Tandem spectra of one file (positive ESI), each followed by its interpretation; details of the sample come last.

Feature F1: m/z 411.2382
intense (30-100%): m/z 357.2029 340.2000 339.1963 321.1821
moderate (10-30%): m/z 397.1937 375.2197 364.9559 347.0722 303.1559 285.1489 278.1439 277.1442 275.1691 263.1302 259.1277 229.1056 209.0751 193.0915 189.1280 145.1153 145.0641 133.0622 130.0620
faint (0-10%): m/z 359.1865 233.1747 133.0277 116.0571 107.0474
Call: Ion C22H35O7+, likely [M+H]+ of C22H34O7; structure open. It comes off at 249 s.

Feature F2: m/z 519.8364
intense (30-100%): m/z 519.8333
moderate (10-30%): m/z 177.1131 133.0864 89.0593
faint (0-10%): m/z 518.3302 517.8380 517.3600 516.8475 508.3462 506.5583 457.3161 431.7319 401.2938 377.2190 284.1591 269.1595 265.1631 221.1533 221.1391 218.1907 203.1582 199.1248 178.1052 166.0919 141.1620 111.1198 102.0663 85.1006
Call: Small ions: 133.0864 C6H13O3+, 89.0593 C4H9O2+, 85.1006 C6H13+. It comes off at 404 s.

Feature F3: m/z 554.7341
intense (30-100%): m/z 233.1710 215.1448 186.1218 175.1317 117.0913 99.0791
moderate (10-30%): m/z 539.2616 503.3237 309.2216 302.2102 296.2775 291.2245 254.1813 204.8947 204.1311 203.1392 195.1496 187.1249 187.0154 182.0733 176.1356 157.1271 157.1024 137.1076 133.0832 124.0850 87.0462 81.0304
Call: Small ions: 137.1076 C8H13N2+, 117.0913 C6H13O2+. It comes off at 530 s.

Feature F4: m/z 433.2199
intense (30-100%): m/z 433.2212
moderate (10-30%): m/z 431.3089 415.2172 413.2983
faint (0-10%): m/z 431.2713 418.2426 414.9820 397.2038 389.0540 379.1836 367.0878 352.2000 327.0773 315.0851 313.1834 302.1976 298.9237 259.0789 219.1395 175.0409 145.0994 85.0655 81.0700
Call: Best ion formula, uncertain: C22H34NaO7+. Another ion of the same compound would help confirm this. It comes off at 249 s.

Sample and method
Sample origin: Homo sapiens
Mass spectrometer: maXis
Study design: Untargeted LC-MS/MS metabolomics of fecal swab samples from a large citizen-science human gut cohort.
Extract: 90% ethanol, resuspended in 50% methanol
Clinical group: unhealthy (not otherwise specified)
Material: feces
Project: AmericanGut3K dataset
Repository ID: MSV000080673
